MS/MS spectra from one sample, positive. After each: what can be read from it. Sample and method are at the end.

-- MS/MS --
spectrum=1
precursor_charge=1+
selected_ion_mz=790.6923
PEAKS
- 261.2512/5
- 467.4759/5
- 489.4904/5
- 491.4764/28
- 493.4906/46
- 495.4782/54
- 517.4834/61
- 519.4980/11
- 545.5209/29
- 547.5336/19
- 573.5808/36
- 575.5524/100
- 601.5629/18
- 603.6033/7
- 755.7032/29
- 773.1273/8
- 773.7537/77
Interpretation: The ion is C49H92NO6+. A better scan would help confirm this. Retention 1576 s.

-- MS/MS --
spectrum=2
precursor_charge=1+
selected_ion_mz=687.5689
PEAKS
- 301.2144/17 C18H30NaO2+
- 317.2094/8 C18H30NaO3+
- 318.2129/6
- 319.2250/64 C18H32NaO3+
- 687.5729/100 C45H76NaO3+ (precursor)
Interpretation: Tentative composition C45H76NaO3+. (p = 0.76). Retention 1535 s.

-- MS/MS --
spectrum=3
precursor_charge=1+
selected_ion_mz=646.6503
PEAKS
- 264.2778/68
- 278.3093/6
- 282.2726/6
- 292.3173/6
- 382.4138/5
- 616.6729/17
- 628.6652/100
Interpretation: Tentative composition C43H84NO2+. A better scan would help confirm this. Some main peaks are unassigned, so the spectrum may be mixed. Retention 1543 s.

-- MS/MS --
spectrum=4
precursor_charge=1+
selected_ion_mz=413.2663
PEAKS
- 171.0228/6
- 189.0565/4
- 301.1790/100 C19H25O3+ loss of C5H13NaO
- 313.2467/17
- 395.3760/11
Interpretation: Tentative composition C24H38NaO4+. A better scan would help confirm this. (p = 0.83). Retention 1573 s.
Chance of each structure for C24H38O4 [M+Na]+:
- Dioctyl Phthalate, CCCCCCCCOC(=O)c1ccccc1C(=O)OCCCCCCCC, p=5%
- Diisooctyl phthalate, CC(C)CCCCCOC(=O)c1ccccc1C(=O)OCCCCCC(C)C, p=5%
- something else, p=90%

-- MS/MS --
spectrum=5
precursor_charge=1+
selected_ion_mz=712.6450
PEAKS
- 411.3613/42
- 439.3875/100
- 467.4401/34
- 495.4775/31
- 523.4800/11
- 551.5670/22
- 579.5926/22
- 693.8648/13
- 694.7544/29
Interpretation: Tentative composition C43H86NO6+. A better scan would help confirm this. Retention 1569 s.

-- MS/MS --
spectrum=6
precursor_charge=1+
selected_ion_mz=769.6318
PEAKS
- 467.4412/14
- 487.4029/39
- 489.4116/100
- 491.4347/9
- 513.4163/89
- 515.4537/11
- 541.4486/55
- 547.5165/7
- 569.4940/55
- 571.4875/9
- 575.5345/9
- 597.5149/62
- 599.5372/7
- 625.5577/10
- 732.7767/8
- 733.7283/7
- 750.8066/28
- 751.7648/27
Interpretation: The ion is C47H86NaO6+. A better scan would help confirm this. Retention 1568 s.

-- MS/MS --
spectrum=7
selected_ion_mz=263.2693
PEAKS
- 132.1385/100 C7H18NO+ loss of C7H17NO
Interpretation: Tentative composition C14H35N2O2+. (p = 0.74). Retention 1537 s.

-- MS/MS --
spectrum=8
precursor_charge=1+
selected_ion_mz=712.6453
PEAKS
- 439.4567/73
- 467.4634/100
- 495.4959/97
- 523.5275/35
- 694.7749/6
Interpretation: The ion is C43H86NO6+. A better scan would help confirm this. Retention 1556 s.

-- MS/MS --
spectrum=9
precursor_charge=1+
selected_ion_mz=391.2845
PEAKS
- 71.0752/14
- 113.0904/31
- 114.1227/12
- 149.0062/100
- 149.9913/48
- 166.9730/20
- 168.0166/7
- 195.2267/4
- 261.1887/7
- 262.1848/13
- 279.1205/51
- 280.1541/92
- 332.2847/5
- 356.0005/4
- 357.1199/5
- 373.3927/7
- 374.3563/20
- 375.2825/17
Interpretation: Tentative composition C24H39O4+. A better scan would help confirm this. Some main peaks are unassigned, so the spectrum may be mixed. Retention 1577 s.

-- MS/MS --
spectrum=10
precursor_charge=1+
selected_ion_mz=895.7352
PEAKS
- 301.2146/2 C18H30NaO2+
- 319.2252/9 C18H32NaO3+
- 320.2285/1
- 573.4882/1 C37H65O4+
- 577.5204/5 C37H69O4+
- 578.5246/1
- 599.5029/6
- 600.5077/1
- 613.4820/12
- 614.4855/2
- 638.4824/1
- 639.4977/15 C39H68NaO5+
- 640.5010/3
- 895.7379/100 C55H100NaO7+ (precursor)
Interpretation: Tentative composition C55H100NaO7+. Retention 1528 s.

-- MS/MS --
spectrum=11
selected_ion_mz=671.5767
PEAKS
- 95.0853/1 C7H11+
- 109.1012/1 C8H13+
- 135.1171/1 C10H15+
- 147.1170/2 C11H15+
- 149.1325/2 C11H17+
- 161.1327/2 C12H17+
- 175.1485/2 C13H19+
- 189.1637/1 C14H21+
- 203.1802/1 C15H23+
- 259.2424/1 C19H31+
- 287.2752/1
- 303.2324/12 C20H31O2+
- 369.3523/11 C27H45+
- 383.2950/2 C26H39O2+
- 395.2959/1 C27H39O2+
- 409.3126/1
- 463.3560/1 C32H47O2+
- 671.5775/100 C47H75O2+ (precursor)
Interpretation: A weak lead: CE 20:5, C47H74O2, [M+H]+. (p = 0.56). Retention 1524 s.

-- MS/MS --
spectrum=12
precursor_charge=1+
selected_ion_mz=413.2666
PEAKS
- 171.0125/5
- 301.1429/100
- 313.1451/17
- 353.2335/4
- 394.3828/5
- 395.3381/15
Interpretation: Tentative composition C24H38NaO4+. Retention 1542 s.

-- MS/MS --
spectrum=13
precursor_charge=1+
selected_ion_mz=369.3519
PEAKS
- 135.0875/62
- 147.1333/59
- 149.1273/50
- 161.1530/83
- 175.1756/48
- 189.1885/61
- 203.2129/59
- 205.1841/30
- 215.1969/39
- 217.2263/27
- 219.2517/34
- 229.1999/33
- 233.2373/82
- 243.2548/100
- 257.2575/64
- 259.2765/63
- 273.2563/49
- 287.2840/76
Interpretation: The ion is C27H45+. A better scan would help confirm this. Some main peaks are unassigned, so the spectrum may be mixed. Retention 1532 s.

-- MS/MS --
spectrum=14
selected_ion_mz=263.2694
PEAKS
- 132.1385/100 C7H18NO+ loss of C7H17NO
Interpretation: Tentative composition C14H35N2O2+. (p = 0.74). Retention 1549 s.

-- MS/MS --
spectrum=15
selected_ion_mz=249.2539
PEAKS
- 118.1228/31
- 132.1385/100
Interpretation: By mass alone: 132.1385 C7H18NO+, 118.1228 C6H16NO+. No formula scored well. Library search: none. Retention 1543 s.

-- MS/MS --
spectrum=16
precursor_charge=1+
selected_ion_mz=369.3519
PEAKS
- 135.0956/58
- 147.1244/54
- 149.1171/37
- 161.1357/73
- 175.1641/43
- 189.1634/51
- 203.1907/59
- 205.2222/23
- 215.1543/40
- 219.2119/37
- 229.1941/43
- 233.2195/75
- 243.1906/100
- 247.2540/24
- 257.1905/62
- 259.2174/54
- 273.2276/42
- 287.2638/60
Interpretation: The ion is C27H45+. A better scan would help confirm this. Some main peaks are unassigned, so the spectrum may be mixed. Retention 1542 s.

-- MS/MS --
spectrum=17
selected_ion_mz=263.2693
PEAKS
- 132.1385/100 C7H18NO+ loss of C7H17NO
Interpretation: Tentative composition C14H35N2O2+. (p = 0.74). Retention 1574 s.

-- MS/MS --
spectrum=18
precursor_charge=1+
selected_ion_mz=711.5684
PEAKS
- 325.2144/19 C20H30NaO2+
- 343.2247/100 C20H32NaO3+
- 344.2282/5
- 711.5703/94 C47H76NaO3+ (precursor)
Interpretation: A weak lead: CE 20:4;O, C47H76O3, [M+Na]+. (p = 0.66). Retention 1524 s.

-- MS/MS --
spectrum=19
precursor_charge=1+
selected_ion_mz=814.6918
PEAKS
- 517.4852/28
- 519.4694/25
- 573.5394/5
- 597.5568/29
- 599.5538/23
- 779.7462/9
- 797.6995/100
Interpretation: The ion is C51H92NO6+. A better scan would help confirm this. Retention 1546 s.

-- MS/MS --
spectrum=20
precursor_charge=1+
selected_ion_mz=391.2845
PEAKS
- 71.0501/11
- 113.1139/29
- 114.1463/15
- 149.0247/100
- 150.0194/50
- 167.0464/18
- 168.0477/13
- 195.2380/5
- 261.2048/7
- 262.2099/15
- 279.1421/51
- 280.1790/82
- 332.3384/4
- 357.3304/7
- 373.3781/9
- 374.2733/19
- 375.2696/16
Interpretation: Ion C24H39O4+, likely [M+H]+ of C24H38O4; structure open. Some main peaks are unassigned, so the spectrum may be mixed. Retention 1539 s.

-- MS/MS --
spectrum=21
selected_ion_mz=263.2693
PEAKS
- 132.1384/100 C7H18NO+ loss of C7H17NO
Interpretation: Tentative composition C14H35N2O2+. (p = 0.74). Retention 1560 s.

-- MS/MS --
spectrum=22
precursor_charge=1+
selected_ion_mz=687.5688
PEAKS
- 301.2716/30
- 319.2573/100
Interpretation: The ion is C45H76NaO3+. A better scan would help confirm this. Retention 1527 s.

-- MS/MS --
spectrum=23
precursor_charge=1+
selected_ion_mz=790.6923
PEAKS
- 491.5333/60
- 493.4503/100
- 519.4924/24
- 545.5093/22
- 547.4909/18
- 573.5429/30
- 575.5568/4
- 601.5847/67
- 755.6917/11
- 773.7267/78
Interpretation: Tentative composition C49H92NO6+. Retention 1566 s.

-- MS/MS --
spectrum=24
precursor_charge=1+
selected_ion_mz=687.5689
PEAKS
- 301.2172/29 C20H29O2+
- 317.2577/12
- 318.2762/10
- 319.2610/100 C19H36NaO2+
- 669.7534/7
- 670.7082/4
Interpretation: Tentative composition C45H76NaO3+. A better scan would help confirm this. (p = 0.75). Retention 1535 s.

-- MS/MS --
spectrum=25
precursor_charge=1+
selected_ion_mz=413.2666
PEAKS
- 171.0330/5
- 188.9916/5
- 301.1411/100 C16H22NaO4+ loss of C8H16
- 313.1428/19
- 395.2901/13
Interpretation: Ion C24H38NaO4+, likely [M+Na]+ of C24H38O4; structure open. (p = 0.71). Retention 1583 s.
Chance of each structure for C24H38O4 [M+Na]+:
- Diisooctyl phthalate, CC(C)CCCCCOC(=O)c1ccccc1C(=O)OCCCCCC(C)C, p=8%
- Dioctyl Phthalate, CCCCCCCCOC(=O)c1ccccc1C(=O)OCCCCCCCC, p=8%
- something else, p=84%

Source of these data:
Organism: Homo sapiens
Acquired on: LTQ Velos ETD
Clinical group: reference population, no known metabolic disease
Method: LC-MS/MS lipidomics positive mode
Material: blood plasma
Project: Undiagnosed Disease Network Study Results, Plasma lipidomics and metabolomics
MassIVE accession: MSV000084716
